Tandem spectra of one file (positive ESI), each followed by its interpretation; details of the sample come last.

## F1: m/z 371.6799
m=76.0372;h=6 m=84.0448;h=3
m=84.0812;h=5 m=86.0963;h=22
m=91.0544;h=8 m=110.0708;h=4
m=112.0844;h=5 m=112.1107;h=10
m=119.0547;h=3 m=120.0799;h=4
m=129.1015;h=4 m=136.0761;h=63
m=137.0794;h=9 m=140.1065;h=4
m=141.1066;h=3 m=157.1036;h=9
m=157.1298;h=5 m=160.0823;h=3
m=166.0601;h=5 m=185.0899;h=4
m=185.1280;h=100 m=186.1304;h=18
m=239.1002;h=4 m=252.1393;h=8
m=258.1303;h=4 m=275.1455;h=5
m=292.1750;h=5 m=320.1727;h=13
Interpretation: Fragments with one fitting formula: 136.0761 C8H10NO+, 112.1107 C7H14N+, 91.0544 C7H7+, 86.0963 C5H12N+. Often a marker: 136.0761 (tyrosine immonium), 86.0963 (leucine or isoleucine immonium); isomers are possible. Elutes at 2.0 min.

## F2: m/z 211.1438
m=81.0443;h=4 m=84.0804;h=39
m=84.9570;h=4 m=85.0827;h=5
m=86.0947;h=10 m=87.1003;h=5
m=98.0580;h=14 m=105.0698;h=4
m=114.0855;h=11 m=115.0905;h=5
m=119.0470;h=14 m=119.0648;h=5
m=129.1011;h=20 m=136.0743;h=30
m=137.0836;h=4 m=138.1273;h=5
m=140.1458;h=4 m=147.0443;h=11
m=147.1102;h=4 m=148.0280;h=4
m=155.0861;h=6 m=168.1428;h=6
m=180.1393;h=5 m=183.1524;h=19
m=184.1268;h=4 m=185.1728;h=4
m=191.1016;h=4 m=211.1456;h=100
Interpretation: Candidate ion formulas, none certain: C11H19N2O2+ 0.09. Fragments with one fitting formula: 138.1273 C9H16N+, 105.0698 C8H9+, 84.0804 C5H10N+, 81.0443 C4H5N2+. Often a marker: 84.0804 (lysine or pipecolate immonium); isomers are possible. Elutes at 2.0 min.

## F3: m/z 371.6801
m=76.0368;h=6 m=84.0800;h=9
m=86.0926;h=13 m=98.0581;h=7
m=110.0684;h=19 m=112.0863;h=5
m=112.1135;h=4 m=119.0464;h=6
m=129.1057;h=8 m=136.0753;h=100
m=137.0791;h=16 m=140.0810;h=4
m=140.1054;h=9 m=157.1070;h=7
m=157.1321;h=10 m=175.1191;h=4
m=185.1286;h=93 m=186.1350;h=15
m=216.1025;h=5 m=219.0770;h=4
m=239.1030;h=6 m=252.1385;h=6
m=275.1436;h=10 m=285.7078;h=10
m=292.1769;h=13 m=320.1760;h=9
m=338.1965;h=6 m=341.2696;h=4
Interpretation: Fragments with one fitting formula: 157.1070 C6H13N4O+, 84.0800 C5H10N+. Elutes at 2.0 min.

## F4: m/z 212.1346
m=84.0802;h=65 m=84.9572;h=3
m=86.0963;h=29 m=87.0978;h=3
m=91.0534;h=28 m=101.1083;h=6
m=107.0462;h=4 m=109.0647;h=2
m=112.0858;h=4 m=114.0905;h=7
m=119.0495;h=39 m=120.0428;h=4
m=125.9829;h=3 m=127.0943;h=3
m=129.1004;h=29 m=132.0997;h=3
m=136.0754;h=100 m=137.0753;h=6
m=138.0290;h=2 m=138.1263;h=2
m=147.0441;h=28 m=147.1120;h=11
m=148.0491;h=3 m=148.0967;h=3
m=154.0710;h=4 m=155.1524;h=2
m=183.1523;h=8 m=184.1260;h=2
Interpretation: Fragments with one fitting formula: 84.0802 C5H10N+. Often a marker: 84.0802 (lysine or pipecolate immonium); isomers are possible. Elutes at 2.0 min.

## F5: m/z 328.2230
m=84.0440;h=3 m=84.0779;h=4
m=86.0959;h=44 [C5H12N+] m=103.0518;h=6
m=110.0713;h=5 [C5H8N3+] m=116.0698;h=98 [C5H10NO2+]
m=117.0705;h=7 m=120.0805;h=62
m=121.0860;h=9 m=129.1007;h=4
m=136.0748;h=18 [C8H10NO+] m=157.1698;h=3
m=173.1298;h=2 m=182.0814;h=9 [C9H12NO3+]
m=183.0858;h=2 m=183.1519;h=3
m=185.1649;h=100 [C10H21N2O+] m=186.1661;h=9
m=193.0994;h=3 m=211.1427;h=7 [C11H19N2O2+]
m=212.1072;h=2 m=212.1366;h=3
m=213.1602;h=48 m=214.1641;h=3
m=229.1545;h=6 [C11H21N2O3+] m=296.1243;h=3
m=326.2095;h=2
Interpretation: Tentatively Ile-Val-Pro, CCC(C)C(N)C(=O)NC(C(=O)N1CCCC1C(=O)O)C(C)C or a related isomer (C16H29N3O4, [M+H]+). Class: Carboxylic acids and derivatives. Elutes at 2.0 min.
Chance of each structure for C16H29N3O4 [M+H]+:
  Val-Leu-Pro, CC(C)CC(NC(=O)C(N)C(C)C)C(=O)N1CCCC1C(=O)O, p=0.29
  Val-Ile-Pro, CCC(C)C(NC(=O)C(N)C(C)C)C(=O)N1CCCC1C(=O)O, p=0.14
  Ile-Val-Pro, CCC(C)C(N)C(=O)NC(C(=O)N1CCCC1C(=O)O)C(C)C, p=0.06
  Leu-Val-Pro, CC(C)CC(N)C(=O)NC(C(=O)N1CCCC1C(=O)O)C(C)C, p=0.05
  something else, p=0.46

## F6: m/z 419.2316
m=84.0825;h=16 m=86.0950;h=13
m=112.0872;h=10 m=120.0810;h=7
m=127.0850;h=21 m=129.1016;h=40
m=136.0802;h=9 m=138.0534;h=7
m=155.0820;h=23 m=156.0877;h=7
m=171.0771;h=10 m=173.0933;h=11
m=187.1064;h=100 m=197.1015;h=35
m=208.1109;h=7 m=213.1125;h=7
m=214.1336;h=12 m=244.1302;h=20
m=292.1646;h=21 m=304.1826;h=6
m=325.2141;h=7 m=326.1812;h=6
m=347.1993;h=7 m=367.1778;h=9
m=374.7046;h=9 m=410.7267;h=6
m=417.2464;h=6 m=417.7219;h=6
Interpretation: Fragments with one fitting formula: 86.0950 C5H12N+. Elutes at 2.0 min.

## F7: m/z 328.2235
m=84.0781;h=3 m=85.0466;h=2
m=86.0959;h=44 [C5H12N+] m=101.0711;h=2
m=110.0702;h=4 m=116.0697;h=84 [C5H10NO2+]
m=117.0735;h=4 m=120.0804;h=37
m=121.0843;h=7 m=136.0756;h=8 [C8H10NO+]
m=183.1506;h=3 m=185.1650;h=100 [C10H21N2O+]
m=186.1693;h=6 m=213.1605;h=39
m=214.1585;h=4 [C15H20N+] m=227.1377;h=3
m=229.1529;h=6 [C11H21N2O3+]
Interpretation: Tentatively Leu-Val-Pro, CC(C)CC(N)C(=O)NC(C(=O)N1CCCC1C(=O)O)C(C)C or a related isomer (C16H29N3O4, [M+H]+). Class: Carboxylic acids and derivatives. Elutes at 2.0 min.
Chance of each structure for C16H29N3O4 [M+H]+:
  Ile-Val-Pro, CCC(C)C(N)C(=O)NC(C(=O)N1CCCC1C(=O)O)C(C)C, p=0.10
  Val-Ile-Pro, CCC(C)C(NC(=O)C(N)C(C)C)C(=O)N1CCCC1C(=O)O, p=0.08
  Leu-Val-Pro, CC(C)CC(N)C(=O)NC(C(=O)N1CCCC1C(=O)O)C(C)C, p=0.06
  Val-Leu-Pro, CC(C)CC(NC(=O)C(N)C(C)C)C(=O)N1CCCC1C(=O)O, p=0.04
  something else, p=0.72

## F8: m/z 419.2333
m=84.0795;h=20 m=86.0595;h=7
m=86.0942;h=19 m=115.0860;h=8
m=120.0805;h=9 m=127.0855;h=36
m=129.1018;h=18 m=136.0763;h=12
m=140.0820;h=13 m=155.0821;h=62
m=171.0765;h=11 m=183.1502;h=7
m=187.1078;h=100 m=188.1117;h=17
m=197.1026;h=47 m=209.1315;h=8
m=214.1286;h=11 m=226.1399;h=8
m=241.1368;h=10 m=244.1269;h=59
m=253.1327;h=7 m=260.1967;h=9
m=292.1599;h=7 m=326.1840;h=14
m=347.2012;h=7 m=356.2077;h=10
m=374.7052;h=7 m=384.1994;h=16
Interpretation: Fragments with one fitting formula: 115.0860 C5H11N2O+, 86.0595 C4H8NO+, 84.0795 C5H10N+. Often a marker: 84.0795 (lysine or pipecolate immonium); isomers are possible. Elutes at 2.0 min.

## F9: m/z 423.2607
m=84.0810;h=57 [C5H10N+] m=86.0959;h=32 [C5H12N+]
m=120.0823;h=12 m=127.0861;h=12 [C6H11N2O+]
m=129.1019;h=100 [C6H13N2O+] m=130.1063;h=18
m=136.0756;h=48 [C8H10NO+] m=137.0773;h=10
m=143.0818;h=18 [C6H11N2O2+] m=155.0819;h=16
m=166.1052;h=8 m=171.0752;h=7 [C7H11N2O3+]
m=181.1331;h=15 [C10H17N2O+] m=191.1126;h=8 [C6H15N4O3+]
m=197.1274;h=7 [C10H17N2O2+] m=215.1381;h=23 [C10H19N2O3+]
m=227.1385;h=17 [C11H19N2O3+] m=243.1711;h=8
m=260.1969;h=24 m=270.1774;h=10
m=292.1675;h=43 [C20H22NO+] m=292.1999;h=7 [C16H26N3O2+]
m=293.1632;h=8 [C19H21N2O+] m=363.2014;h=11 [C18H27N4O4+]
m=366.6983;h=14 m=369.7299;h=7
m=416.2116;h=7 m=423.2633;h=45
Interpretation: Best ion formula, uncertain: C21H35N4O5+. Elutes at 2.0 min.
Chance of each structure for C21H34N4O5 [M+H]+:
  Tyr-Lys-Ile, CCC(C)C(NC(=O)C(CCCCN)NC(=O)C(N)Cc1ccc(O)cc1)C(=O)O, p=0.08
  Lys-Tyr-Ile, CCC(C)C(NC(=O)C(Cc1ccc(O)cc1)NC(=O)C(N)CCCCN)C(=O)O, p=0.08
  Lys-Tyr-Leu, CC(C)CC(NC(=O)C(Cc1ccc(O)cc1)NC(=O)C(N)CCCCN)C(=O)O, p=0.05
  Tyr-Lys-Leu, CC(C)CC(NC(=O)C(CCCCN)NC(=O)C(N)Cc1ccc(O)cc1)C(=O)O, p=0.04
  COC(=O)C(NC(=O)C(CCCCN)NC(=O)C(N)Cc1ccc(O)cc1)C(C)C (in silico), p=0.04
  something else, p=0.71

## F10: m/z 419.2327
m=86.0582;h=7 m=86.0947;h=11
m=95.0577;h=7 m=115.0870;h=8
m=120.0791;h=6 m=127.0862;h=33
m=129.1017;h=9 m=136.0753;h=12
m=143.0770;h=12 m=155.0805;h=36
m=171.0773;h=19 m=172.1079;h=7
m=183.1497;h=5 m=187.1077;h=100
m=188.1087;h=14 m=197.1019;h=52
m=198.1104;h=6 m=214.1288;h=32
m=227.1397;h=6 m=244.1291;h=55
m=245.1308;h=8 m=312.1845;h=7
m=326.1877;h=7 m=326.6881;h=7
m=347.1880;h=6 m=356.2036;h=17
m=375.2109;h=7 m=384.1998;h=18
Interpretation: Fragments with one fitting formula: 115.0870 C5H11N2O+. Elutes at 2.0 min.

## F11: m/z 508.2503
m=81.0440;h=1 m=83.0600;h=4 [C4H7N2+]
m=86.0588;h=3 [C4H8NO+] m=86.0953;h=11 [C5H12N+]
m=93.0437;h=2 [C5H5N2+] m=110.0705;h=45 [C5H8N3+]
m=111.0728;h=3 m=127.0395;h=1
m=127.0869;h=2 [C6H11N2O+] m=136.0722;h=2
m=141.1032;h=2 m=143.1178;h=2
m=155.0788;h=3 m=156.0739;h=3
m=181.1071;h=2 m=207.1117;h=1
m=227.1133;h=16 [C9H15N4O3+] m=234.1255;h=2
m=263.1368;h=2 [C14H19N2O3+] m=391.2031;h=9 [C15H29N5O7+•]
m=392.2187;h=1 m=419.1998;h=8 [C19H27N6O5+]
m=420.2022;h=4 m=421.2112;h=2
m=437.2144;h=3 m=490.2342;h=3
m=506.2946;h=2 m=508.2511;h=100 [precursor]
Interpretation: C22H34N7O7+; most likely C22H33N7O7 as [M+H]+. No structure assigned. Class: Polypeptides. Elutes at 2.0 min.
Chance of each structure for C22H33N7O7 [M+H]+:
  CCC(C)C(NC(=O)CNC(=O)C1CCC(=O)N1)C(=O)NC(Cc1cnc[nH]1)C(=O)NC(C)C(=O)O (in silico), p=0.21
  something else, p=0.79

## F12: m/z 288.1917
m=86.0955;h=100 [C5H12N+] m=87.0988;h=4
m=118.0859;h=8 [C5H12NO2+] m=129.1020;h=9 [C6H13N2O+]
m=130.0647;h=6 [C9H8N+] m=143.1173;h=5 [C7H15N2O+]
m=157.0969;h=2 m=171.1123;h=20 [C8H15N2O2+]
m=175.1071;h=26 [C7H15N2O3+] m=176.1107;h=2
m=288.1919;h=7 [precursor]
Interpretation: Tentatively Ile-Gly-Val, CCC(C)C(N)C(=O)NCC(=O)NC(C(=O)O)C(C)C or a related isomer (C13H25N3O4, [M+H]+). Class: Polypeptides. Elutes at 2.1 min.
Chance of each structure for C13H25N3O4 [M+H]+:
  Ile-Gly-Val, CCC(C)C(N)C(=O)NCC(=O)NC(C(=O)O)C(C)C, p=0.56
  Leu-Gly-Val, CC(C)CC(N)C(=O)NCC(=O)NC(C(=O)O)C(C)C, p=0.06
  something else, p=0.38

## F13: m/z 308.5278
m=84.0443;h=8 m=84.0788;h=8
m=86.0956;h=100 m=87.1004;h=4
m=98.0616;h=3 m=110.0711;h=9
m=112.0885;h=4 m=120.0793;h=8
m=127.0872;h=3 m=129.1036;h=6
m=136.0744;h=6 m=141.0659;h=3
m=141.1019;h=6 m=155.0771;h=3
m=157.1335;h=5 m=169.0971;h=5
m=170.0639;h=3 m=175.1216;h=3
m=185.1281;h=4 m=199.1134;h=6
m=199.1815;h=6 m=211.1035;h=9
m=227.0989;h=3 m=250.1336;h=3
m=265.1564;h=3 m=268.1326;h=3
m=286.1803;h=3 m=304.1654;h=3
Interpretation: Fragments with one fitting formula: 86.0956 C5H12N+, 84.0443 C4H6NO+. Often a marker: 86.0956 (leucine or isoleucine immonium); isomers are possible. Elutes at 2.1 min.

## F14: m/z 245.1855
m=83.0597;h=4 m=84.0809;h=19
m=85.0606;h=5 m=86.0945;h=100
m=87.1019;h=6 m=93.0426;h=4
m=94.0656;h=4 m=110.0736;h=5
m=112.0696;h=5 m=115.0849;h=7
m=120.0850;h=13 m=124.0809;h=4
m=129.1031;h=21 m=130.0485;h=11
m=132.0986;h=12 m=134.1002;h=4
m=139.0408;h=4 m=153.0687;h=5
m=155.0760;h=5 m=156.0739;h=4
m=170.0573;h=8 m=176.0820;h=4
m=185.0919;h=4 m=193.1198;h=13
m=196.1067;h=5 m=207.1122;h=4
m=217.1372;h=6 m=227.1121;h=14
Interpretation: Composition C12H25N2O3+; not identified further. This scan alone may not settle the call. Some main peaks are unassigned, so the spectrum may be mixed. Elutes at 2.1 min.

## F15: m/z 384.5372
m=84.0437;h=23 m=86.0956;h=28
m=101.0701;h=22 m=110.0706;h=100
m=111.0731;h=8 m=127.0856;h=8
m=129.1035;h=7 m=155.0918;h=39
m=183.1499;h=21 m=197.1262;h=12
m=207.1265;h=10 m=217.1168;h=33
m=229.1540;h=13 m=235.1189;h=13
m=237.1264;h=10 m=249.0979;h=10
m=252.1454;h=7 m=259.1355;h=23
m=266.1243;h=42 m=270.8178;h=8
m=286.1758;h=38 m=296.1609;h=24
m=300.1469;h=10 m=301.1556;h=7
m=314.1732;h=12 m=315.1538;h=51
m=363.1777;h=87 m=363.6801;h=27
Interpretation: Fragments with one fitting formula: 101.0701 C4H9N2O+, 86.0956 C5H12N+, 84.0437 C4H6NO+. Often a marker: 86.0956 (leucine or isoleucine immonium), 84.0437 (glutamate or glutamine fragment); isomers are possible. Elutes at 2.1 min.

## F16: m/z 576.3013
m=101.0709;h=6 [C4H9N2O+] m=110.0706;h=34 [C5H8N3+]
m=120.0467;h=9 m=120.0800;h=11
m=155.0925;h=32 [C6H11N4O+] m=166.0592;h=9 [C7H8N3O2+]
m=181.0982;h=7 m=217.1203;h=38 [C14H17O2+]
m=229.1546;h=13 [C11H21N2O3+] m=235.1182;h=26 [C11H15N4O2+]
m=245.1282;h=18 [C14H17N2O2+] m=249.0980;h=11
m=266.1254;h=34 m=314.1709;h=100
m=315.1743;h=15 m=331.1612;h=15
m=350.1395;h=10 m=363.1774;h=15 [C20H27O6+]
m=376.1944;h=7 m=419.7197;h=41
m=420.2220;h=9 [C20H30N5O5+] m=420.7198;h=7
m=428.2130;h=17 m=468.2480;h=22 [C26H34N3O5+]
m=468.7479;h=11 m=500.2368;h=6 [C26H34N3O7+]
m=573.3146;h=8 m=576.2992;h=52 [precursor]
Interpretation: Best ion formula, uncertain: C28H42N5O8+. This scan alone may not settle the call. Elutes at 2.1 min.

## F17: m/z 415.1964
m=76.0385;h=4 m=86.0588;h=4
m=86.0945;h=4 m=91.0544;h=7 [C7H7+]
m=110.0704;h=3 m=115.0862;h=3
m=119.0493;h=9 [C8H7O+] m=136.0754;h=100 [C8H10NO+]
m=137.0757;h=8 m=143.1160;h=3
m=157.0980;h=5 m=171.1504;h=6
m=185.0955;h=5 [C13H13O+] m=209.1024;h=4
m=222.0757;h=3 m=227.1130;h=25 [C9H15N4O3+]
m=228.1179;h=3 m=239.1036;h=13
m=244.1388;h=11 m=273.1450;h=7
m=282.1482;h=5 [C18H20NO2+] m=296.1501;h=5
m=354.6760;h=4 m=355.1751;h=3
m=363.6838;h=3 m=379.2066;h=3
m=407.2016;h=12 m=408.2129;h=3
Interpretation: C21H27N4O5+; most likely C21H26N4O5 as [M+H]+. No structure assigned. This scan alone may not settle the call. Elutes at 2.1 min.

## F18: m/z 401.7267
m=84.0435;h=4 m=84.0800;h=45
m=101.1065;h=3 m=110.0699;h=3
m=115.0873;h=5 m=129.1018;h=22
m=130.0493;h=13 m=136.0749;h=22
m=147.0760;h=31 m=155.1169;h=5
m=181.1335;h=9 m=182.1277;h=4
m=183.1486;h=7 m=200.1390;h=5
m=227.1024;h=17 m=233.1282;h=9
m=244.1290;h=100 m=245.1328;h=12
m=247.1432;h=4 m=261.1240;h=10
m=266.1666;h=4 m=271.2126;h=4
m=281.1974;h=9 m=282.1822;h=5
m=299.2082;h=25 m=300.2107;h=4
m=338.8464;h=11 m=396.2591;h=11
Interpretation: Fragments with one fitting formula: 130.0493 C5H8NO3+, 84.0800 C5H10N+. Often a marker: 84.0800 (lysine or pipecolate immonium); isomers are possible. Elutes at 2.2 min.

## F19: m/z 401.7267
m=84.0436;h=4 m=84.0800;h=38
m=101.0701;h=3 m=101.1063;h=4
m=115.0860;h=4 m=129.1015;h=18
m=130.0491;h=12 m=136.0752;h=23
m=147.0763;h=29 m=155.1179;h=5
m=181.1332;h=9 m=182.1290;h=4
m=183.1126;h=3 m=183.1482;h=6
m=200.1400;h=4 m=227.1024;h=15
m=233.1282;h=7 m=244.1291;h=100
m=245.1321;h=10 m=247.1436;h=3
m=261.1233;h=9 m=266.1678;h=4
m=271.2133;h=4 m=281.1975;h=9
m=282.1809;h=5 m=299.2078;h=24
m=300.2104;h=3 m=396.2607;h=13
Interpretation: Fragments with one fitting formula: 130.0491 C5H8NO3+, 84.0800 C5H10N+. Often a marker: 84.0800 (lysine or pipecolate immonium); isomers are possible. Elutes at 2.2 min.

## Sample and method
Acquired on: maXis
Run type: blank
Method: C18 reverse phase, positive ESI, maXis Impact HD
Dataset: HMP cultures full set
Tags: bacteria, cultures, gut
Accession: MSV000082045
